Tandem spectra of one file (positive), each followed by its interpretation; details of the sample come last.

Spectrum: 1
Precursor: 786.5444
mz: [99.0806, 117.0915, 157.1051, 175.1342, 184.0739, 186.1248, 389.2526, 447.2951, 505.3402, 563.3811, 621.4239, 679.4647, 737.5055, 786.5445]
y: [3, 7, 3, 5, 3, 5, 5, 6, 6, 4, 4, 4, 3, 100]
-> Ion formula probably C44H78NNaO7P+. This ion alone may not settle the call. Observed at 9.6 min.

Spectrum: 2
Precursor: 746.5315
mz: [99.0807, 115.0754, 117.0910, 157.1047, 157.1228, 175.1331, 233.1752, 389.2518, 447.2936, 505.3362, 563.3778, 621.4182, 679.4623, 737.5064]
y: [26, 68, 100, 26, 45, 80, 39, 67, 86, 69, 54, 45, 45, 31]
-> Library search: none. No formula scored well. By mass alone: 157.1228 C9H17O2+, 99.0807 C6H11O+. Observed at 9.5 min.

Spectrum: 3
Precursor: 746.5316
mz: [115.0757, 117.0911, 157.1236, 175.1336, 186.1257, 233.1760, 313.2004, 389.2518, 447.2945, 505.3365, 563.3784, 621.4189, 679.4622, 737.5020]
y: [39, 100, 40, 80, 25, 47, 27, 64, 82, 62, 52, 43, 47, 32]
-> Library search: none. No formula scored well. By mass alone: 115.0757 C6H11O2+. Observed at 9.4 min.

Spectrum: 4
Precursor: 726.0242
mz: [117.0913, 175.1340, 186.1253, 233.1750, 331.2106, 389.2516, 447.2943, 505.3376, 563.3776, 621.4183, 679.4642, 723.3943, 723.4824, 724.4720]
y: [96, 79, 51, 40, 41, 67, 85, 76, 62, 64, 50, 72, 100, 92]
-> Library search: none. No formula scored well. By mass alone: 117.0913 C6H13O2+. Observed at 9.2 min.

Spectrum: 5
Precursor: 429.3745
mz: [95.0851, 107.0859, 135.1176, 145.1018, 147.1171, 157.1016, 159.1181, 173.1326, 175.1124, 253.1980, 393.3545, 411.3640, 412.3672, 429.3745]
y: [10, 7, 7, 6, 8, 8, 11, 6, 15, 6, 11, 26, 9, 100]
annotation: ["C7H11+", "C8H11+", "C10H15+", "C11H13+", "C11H15+", "C12H13+", null, "C13H17+", "C12H15O+", null, null, "C29H47O+", null, "C29H49O2+ (precursor)"]
-> Tentatively CCC(CCC(C)C1CCC2C3C(=O)C=C4CC(O)CCC4(C)C3CCC12C)C(C)C or a related isomer (C29H48O2, [M+H]+). Class: Steroids and steroid derivatives. (p = 0.51). Observed at 9.4 min.
Chance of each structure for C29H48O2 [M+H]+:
  CCC(CCC(C)C1CCC2C3C(=O)C=C4CC(O)CCC4(C)C3CCC12C)C(C)C 35%
  CCC(CCC(C)C1CCC2C3C(C=O)=C4CC(O)CCC4(C)C3CCC12C)C(C)C 7%
  Stigmastane-3,6-dione, CCC(CCC(C)C1CCC2C3CC(=O)C4CC(=O)CCC4(C)C3CCC12C)C(C)C 5%
  not listed 53%

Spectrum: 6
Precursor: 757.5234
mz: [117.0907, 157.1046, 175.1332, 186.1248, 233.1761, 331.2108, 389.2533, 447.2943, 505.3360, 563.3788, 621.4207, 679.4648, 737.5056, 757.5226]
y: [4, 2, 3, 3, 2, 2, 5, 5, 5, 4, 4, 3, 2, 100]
annotation: ["C6H13O2+", null, "C9H19O3+", "C11H17NNa+", null, null, "C17H39N2NaO4P+", "C20H45N2NaO5P+", "C23H51N2NaO6P+", null, null, null, null, "C42H75N2NaO6P+ (precursor)"]
-> Ion formula probably C42H75N2NaO6P+. This ion alone may not settle the call. (p = 0.71). Observed at 9.5 min.

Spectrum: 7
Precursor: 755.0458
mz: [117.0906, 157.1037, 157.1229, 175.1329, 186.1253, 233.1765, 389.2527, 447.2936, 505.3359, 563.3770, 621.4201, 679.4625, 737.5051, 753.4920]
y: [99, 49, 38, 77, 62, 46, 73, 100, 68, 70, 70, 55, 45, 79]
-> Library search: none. No formula scored well. By mass alone: 157.1229 C9H17O2+. Observed at 9.4 min.

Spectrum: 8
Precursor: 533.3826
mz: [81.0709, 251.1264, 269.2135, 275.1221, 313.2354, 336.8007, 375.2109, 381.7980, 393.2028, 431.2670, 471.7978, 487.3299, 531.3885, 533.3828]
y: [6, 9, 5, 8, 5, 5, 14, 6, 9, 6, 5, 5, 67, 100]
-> Ion formula probably C30H54NaO6+. This ion alone may not settle the call. Observed at 9.5 min.

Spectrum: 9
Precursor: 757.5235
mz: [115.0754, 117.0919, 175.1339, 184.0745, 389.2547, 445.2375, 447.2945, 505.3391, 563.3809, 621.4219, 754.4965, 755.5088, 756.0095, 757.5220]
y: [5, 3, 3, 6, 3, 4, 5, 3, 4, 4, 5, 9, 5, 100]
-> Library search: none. No formula scored well. By mass alone: 117.0919 C6H13O2+. Observed at 9.5 min.

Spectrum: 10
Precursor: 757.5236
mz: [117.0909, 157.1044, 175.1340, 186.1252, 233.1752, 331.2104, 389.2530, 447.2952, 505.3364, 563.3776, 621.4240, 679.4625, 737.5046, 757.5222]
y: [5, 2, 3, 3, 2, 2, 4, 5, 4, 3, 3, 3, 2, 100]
annotation: ["C6H13O2+", null, "C9H19O3+", "C11H17NNa+", null, null, "C17H39N2NaO4P+", "C20H45N2NaO5P+", "C23H51N2NaO6P+", null, null, null, null, "C42H75N2NaO6P+ (precursor)"]
-> Ion formula probably C42H75N2NaO6P+. This ion alone may not settle the call. (p = 0.72). Observed at 9.4 min.

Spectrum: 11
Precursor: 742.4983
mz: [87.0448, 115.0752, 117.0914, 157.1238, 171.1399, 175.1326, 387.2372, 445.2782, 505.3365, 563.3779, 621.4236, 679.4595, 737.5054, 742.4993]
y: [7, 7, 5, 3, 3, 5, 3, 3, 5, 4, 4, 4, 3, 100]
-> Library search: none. No formula scored well. By mass alone: 117.0914 C6H13O2+, 87.0448 C4H7O2+. Observed at 9.6 min.

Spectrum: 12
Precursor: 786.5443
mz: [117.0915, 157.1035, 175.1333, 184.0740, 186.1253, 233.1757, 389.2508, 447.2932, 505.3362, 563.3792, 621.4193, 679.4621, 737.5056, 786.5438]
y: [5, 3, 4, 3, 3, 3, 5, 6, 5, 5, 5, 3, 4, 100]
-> Ion formula probably C44H78NNaO7P+. This ion alone may not settle the call. Observed at 9.6 min.

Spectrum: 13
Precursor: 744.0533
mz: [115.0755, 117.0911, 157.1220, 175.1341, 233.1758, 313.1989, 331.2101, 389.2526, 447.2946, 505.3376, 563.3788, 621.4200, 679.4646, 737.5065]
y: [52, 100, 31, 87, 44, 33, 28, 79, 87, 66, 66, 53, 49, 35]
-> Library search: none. No formula scored well. Observed at 9.5 min.

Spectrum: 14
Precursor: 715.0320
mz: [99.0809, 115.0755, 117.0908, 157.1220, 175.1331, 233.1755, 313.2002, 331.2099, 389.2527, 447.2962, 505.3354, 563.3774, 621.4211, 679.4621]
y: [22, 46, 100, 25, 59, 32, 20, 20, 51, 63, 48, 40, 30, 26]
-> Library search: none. No formula scored well. By mass alone: 99.0809 C6H11O+. Observed at 9.3 min.

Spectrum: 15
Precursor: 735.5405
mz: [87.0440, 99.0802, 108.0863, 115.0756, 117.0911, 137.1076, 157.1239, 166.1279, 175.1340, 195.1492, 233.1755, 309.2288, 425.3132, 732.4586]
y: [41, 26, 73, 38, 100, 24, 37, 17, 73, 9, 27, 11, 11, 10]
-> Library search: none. No formula scored well. By mass alone: 137.1076 C8H13N2+, 87.0440 C4H7O2+. Observed at 9.4 min.

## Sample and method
Source: Homo sapiens
Acquired on: maXis
Preparation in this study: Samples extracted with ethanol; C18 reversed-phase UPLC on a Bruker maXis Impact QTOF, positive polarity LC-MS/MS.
Material: oral cavity swab
Clinical group: healthy late preterm infant
Method: C18 RP-UPLC maXis Impact positive mode
Tags: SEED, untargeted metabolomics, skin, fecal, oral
